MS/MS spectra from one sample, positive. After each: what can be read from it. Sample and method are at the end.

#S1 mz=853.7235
**Abundant** 571.5249, 572.5117, 597.5577, 599.5584 [C37H75O5+], 625.5751 [C39H77O5+]
**Less abundant** 549.5529, 626.5770
**Low abundance** 550.5672, 552.5560, 575.5686, 577.5896 [C39H77O2+], 598.5496, 600.5549, 603.5956
Annotation: Composition C53H98NaO6+; not identified further. Class: Glycerolipids. This scan alone may not settle the call. (p = 0.94). tR 67.4 min.

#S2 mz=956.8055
**Abundant** 626.6024, 673.5856, 674.5990 [C47H78O2+•], 939.9307
**Less abundant** 611.6212, 625.5906 [C43H77O2+]
**Low abundance** 604.6948, 609.6475, 648.5960, 651.6105, 652.6677, 675.5839, 676.5560, 699.6751, 700.6967 [C47H90NO2+]
Annotation: Tentative composition C63H106NO5+. This scan alone may not settle the call. (p = 0.72). tR 67.4 min.

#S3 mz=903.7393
**Abundant** 647.5371
**Less abundant** 573.5239 [C38H69O3+], 599.5459, 621.5380
**Low abundance** 353.2895, 604.5643, 619.5096 [C42H67O3+], 625.5822, 648.1506, 649.5522, 675.6599
Annotation: Tentative composition C57H100NaO6+. tR 67.4 min.

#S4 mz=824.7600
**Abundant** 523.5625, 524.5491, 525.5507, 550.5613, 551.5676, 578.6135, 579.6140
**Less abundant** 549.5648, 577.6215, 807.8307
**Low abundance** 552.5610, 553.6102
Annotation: Tentative composition C51H100NO6+. The selected precursor is its M+2 isotope peak. tR 67.5 min.

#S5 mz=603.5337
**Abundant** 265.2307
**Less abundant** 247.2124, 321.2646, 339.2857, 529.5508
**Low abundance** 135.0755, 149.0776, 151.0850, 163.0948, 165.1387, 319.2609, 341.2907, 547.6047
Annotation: Tentative composition C39H71O4+. Some main peaks are unassigned, so the spectrum may be mixed. tR 67.5 min.

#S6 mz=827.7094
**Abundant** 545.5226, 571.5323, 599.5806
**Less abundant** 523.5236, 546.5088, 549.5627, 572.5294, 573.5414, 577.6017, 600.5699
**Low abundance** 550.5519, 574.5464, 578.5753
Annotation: Composition C51H96NaO6+; not identified further. This scan alone may not settle the call. tR 67.6 min.

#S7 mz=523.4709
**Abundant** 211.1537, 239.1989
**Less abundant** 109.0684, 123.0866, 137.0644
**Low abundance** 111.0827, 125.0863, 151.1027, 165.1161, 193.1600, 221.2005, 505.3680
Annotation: Composition C33H63O4+; not identified further. This scan alone may not settle the call. tR 67.7 min.

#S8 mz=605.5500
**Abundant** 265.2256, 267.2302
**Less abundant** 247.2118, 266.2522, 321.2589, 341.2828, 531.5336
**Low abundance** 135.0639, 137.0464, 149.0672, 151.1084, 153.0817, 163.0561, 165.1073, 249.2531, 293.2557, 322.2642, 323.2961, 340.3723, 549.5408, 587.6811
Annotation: Tentative composition C39H73O4+. This scan alone may not settle the call. tR 67.8 min.

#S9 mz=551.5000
**Abundant** 95.0856 [C7H11+], 97.1012 [C7H13+], 109.1011 [C8H13+], 123.1167 [C9H15+], 551.5023 [C35H67O4+ precursor]
**Less abundant** 111.1168 [C8H15+], 137.1324 [C10H17+], 239.2368 [C16H31O+]
**Low abundance** 96.0891, 121.1013 [C9H13+], 125.1323 [C9H17+], 135.1166 [C10H15+], 151.1479 [C11H19+], 165.1637 [C12H21+], 221.2261 [C16H29+]
Annotation: Composition C35H67O4+; not identified further. Class: Glycerolipids. (p = 1.00). tR 67.9 min.

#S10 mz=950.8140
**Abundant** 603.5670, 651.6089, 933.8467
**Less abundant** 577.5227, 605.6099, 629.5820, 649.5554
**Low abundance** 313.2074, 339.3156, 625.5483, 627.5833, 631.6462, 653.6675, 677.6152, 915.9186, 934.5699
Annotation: Tentative composition C61H108NO6+. tR 67.9 min.

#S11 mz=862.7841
**Abundant** 563.5394 [C37H71O3+]
**Less abundant** 575.5400 [C38H71O3+], 577.5662, 589.5777, 591.5699 [C39H75O3+], 603.5747, 845.8281
**Low abundance** 549.5387, 564.1519, 617.5917
Annotation: Tentative composition C54H104NO6+. tR 67.9 min.

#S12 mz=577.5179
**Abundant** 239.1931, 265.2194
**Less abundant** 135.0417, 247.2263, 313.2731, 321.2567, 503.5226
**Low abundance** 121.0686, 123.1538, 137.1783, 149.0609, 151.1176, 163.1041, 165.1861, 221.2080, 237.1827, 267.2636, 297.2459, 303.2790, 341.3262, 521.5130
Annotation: Tentative composition C37H69O4+. Some main peaks are unassigned, so the spectrum may be mixed. tR 67.9 min.

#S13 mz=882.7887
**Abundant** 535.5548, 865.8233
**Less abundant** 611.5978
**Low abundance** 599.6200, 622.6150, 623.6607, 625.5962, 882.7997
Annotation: Tentative composition C57H104NO5+. This scan alone may not settle the call. Some main peaks are unassigned, so the spectrum may be mixed. tR 68.1 min.

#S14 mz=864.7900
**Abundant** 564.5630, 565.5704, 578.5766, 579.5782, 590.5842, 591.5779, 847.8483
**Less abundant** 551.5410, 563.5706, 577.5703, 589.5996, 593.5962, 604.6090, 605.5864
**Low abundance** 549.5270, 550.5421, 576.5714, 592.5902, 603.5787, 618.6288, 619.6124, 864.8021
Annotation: Tentative composition C54H104NO6+. The selected precursor is its M+2 isotope peak. tR 68.1 min.

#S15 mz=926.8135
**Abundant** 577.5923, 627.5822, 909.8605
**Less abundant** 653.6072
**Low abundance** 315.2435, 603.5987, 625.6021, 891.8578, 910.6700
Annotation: Tentative composition C59H108NO6+. This scan alone may not settle the call. Some main peaks are unassigned, so the spectrum may be mixed. tR 68.2 min.

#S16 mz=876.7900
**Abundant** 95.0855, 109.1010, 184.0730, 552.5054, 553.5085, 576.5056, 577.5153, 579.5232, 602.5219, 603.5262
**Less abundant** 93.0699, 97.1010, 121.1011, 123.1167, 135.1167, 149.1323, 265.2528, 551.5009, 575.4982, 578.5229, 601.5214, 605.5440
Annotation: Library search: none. No formula scored well. Fragments with one fitting formula: 149.1323 C11H17+, 135.1167 C10H15+, 123.1167 C9H15+, 121.1011 C9H13+, 109.1010 C8H13+, 97.1010 C7H13+, 95.0855 C7H11+, 93.0699 C7H9+. tR 68.3 min.

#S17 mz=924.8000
**Abundant** 579.5490 [C41H71O+]
**Less abundant** 623.5414 [C42H71O3+], 651.5672, 907.8286
**Low abundance** 293.1747, 311.2094, 580.1842
Annotation: Tentative composition C59H106NO6+. tR 68.3 min.

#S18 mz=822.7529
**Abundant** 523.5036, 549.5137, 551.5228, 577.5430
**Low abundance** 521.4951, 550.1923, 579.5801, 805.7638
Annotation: Tentative composition C51H100NO6+. tR 68.3 min.

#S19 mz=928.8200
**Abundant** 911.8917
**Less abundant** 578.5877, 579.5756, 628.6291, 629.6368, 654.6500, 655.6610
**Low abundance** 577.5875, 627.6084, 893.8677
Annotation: Tentative composition C59H108NO6+. The selected precursor is its M+2 isotope peak. tR 68.4 min.

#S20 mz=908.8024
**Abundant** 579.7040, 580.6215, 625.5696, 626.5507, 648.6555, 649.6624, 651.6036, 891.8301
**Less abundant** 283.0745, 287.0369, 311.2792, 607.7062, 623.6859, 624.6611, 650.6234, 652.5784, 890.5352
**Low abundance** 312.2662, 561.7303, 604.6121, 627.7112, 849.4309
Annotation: Tentative composition C59H106NO5+. This scan alone may not settle the call. tR 68.4 min.

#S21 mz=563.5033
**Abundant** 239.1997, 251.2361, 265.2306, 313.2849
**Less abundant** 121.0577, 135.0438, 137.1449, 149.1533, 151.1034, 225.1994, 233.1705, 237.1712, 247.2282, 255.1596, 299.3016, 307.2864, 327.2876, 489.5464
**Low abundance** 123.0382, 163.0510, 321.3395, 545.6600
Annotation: Composition C36H67O4+; not identified further. This scan alone may not settle the call. tR 68.5 min.

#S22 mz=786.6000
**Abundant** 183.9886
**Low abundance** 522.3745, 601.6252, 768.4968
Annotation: Tentative composition C44H85NO8P+. This scan alone may not settle the call. tR 68.5 min.

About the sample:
Species: Homo sapiens
MS platform: LTQ Orbitrap Velos
Preparation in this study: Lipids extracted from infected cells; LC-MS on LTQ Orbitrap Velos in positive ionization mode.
Dose: MOI 5
Time: 72 h post-infection
Method: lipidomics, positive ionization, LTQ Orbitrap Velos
Strain: 2B4
Treatment: icSARS-CoV infection
Material: cells
Dataset: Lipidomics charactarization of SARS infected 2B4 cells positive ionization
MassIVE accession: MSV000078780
